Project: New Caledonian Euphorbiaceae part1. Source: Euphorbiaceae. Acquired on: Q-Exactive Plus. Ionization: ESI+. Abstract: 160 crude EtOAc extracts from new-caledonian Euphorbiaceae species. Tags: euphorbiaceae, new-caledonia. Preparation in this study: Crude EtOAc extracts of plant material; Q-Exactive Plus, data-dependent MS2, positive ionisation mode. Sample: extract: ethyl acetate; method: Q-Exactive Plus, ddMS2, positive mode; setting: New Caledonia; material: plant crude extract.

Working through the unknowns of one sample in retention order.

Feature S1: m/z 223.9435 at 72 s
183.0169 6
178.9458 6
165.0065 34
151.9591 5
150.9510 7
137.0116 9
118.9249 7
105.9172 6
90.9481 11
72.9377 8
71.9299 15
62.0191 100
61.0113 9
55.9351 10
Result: Reads as inorganic or metal-containing ion.

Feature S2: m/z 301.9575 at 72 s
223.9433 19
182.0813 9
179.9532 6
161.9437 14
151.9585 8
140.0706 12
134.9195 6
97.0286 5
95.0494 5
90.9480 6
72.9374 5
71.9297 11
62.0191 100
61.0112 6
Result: Reads as inorganic or metal-containing ion.

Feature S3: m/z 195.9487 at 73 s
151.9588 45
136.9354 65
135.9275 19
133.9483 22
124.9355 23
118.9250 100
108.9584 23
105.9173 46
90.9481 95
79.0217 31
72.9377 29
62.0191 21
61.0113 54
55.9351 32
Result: Reads as inorganic or metal-containing ion.

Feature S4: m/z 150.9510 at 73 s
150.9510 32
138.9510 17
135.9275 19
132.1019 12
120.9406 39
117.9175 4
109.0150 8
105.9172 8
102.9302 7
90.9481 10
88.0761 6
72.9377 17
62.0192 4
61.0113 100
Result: Reads as inorganic or metal-containing ion. A better scan would help confirm this.

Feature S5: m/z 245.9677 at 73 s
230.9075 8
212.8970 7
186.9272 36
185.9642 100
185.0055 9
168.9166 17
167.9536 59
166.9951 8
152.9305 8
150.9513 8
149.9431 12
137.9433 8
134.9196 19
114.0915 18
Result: Reads as inorganic or metal-containing ion.

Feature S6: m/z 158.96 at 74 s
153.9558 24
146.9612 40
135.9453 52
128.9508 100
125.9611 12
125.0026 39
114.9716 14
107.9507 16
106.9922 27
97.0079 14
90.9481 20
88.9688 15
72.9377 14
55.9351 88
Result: Reads as inorganic or metal-containing ion.

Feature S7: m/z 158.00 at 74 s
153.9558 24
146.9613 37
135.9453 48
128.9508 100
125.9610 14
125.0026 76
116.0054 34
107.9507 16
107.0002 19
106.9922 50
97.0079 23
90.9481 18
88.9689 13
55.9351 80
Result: Reads as inorganic or metal-containing ion.

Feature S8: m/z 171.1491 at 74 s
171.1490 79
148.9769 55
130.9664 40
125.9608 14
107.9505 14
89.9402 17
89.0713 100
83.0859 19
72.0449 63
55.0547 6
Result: By mass alone: 89.0713 C3H9N2O+, 83.0859 C6H11+, 72.0449 C3H6NO+, 55.0547 C4H7+.

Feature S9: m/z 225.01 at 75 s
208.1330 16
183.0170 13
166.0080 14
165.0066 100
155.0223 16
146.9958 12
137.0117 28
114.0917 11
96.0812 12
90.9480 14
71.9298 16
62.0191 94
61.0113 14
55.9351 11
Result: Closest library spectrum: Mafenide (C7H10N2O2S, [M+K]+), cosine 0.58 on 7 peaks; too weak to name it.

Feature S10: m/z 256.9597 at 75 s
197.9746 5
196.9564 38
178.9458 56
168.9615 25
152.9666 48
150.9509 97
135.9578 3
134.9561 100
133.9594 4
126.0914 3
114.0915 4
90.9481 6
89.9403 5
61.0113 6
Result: Reads as inorganic or metal-containing ion.

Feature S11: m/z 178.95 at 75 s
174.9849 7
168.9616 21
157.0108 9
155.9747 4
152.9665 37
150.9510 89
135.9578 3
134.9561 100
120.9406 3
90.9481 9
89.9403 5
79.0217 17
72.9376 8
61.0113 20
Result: Reads as inorganic or metal-containing ion.

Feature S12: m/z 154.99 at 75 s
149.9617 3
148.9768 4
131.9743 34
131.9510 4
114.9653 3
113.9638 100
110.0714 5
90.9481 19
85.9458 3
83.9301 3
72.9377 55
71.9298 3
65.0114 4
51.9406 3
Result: Reads as inorganic or metal-containing ion.

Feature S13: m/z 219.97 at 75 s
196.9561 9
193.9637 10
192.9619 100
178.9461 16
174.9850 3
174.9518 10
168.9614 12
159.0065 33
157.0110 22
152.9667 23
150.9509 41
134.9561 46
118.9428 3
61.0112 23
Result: Reads as inorganic or metal-containing ion.

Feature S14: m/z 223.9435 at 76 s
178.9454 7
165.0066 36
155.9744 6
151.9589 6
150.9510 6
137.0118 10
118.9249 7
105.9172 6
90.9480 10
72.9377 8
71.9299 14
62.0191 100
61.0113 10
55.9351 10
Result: Reads as inorganic or metal-containing ion.

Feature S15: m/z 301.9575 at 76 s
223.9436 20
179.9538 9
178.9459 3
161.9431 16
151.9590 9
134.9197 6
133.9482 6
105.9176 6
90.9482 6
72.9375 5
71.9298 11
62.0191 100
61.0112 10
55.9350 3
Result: Reads as inorganic or metal-containing ion.

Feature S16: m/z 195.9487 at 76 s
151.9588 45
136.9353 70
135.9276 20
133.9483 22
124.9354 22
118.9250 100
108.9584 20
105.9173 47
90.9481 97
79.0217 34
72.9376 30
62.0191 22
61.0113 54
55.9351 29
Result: Reads as inorganic or metal-containing ion.

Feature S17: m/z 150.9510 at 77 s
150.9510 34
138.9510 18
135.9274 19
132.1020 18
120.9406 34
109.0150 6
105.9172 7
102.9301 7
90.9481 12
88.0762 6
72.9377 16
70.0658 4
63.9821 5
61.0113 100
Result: Reads as inorganic or metal-containing ion. A better scan would help confirm this.

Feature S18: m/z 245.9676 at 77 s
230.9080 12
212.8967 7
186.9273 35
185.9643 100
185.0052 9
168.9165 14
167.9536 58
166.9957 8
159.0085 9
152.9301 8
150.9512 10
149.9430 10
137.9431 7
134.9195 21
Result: Reads as inorganic or metal-containing ion.

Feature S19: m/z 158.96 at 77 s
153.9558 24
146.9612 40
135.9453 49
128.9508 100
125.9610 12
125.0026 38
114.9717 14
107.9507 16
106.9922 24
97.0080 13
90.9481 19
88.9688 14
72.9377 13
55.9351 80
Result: Reads as inorganic or metal-containing ion.

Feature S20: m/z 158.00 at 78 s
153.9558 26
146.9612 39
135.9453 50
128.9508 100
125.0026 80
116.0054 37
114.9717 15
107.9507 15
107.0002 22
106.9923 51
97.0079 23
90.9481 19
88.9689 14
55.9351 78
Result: Reads as inorganic or metal-containing ion.

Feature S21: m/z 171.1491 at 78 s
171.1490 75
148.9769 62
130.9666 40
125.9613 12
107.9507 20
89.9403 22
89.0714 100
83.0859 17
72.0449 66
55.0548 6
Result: By mass alone: 89.0714 C3H9N2O+, 83.0859 C6H11+, 72.0449 C3H6NO+, 55.0548 C4H7+.

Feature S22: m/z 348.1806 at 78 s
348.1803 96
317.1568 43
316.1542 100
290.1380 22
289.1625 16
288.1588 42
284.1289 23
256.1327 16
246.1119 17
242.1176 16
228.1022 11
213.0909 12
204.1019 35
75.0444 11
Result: By mass alone: 75.0444 C3H7O2+.

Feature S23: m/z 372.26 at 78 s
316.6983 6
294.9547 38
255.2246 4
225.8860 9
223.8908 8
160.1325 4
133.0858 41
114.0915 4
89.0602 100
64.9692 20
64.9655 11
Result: By mass alone: 89.0602 C4H9O2+. Often a marker: 89.0602 (polyethylene glycol unit); isomers are possible.

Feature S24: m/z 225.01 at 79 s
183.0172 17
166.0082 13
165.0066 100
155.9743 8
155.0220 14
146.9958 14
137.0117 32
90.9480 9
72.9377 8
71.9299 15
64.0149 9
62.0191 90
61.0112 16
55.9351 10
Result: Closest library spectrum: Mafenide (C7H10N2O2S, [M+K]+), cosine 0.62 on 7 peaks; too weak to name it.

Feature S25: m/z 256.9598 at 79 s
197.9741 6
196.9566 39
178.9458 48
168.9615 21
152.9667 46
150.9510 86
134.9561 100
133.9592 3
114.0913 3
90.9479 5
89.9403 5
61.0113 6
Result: Reads as inorganic or metal-containing ion.

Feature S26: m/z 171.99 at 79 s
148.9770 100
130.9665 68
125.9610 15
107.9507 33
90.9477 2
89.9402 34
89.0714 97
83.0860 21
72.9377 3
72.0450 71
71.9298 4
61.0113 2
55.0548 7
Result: Reads as inorganic or metal-containing ion.

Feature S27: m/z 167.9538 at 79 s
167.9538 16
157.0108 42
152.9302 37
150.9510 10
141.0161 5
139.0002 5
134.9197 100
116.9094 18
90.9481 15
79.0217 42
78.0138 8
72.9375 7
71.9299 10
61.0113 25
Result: Reads as iron adduct ion (FeC2H8O3S+).

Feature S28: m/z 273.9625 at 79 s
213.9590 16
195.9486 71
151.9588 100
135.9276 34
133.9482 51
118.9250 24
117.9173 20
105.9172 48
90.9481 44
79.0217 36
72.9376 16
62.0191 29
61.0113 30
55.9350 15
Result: Reads as inorganic or metal-containing ion.

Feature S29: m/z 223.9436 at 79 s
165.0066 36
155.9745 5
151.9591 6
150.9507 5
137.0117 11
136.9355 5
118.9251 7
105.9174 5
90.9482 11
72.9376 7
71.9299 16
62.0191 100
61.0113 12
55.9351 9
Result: Reads as inorganic or metal-containing ion.
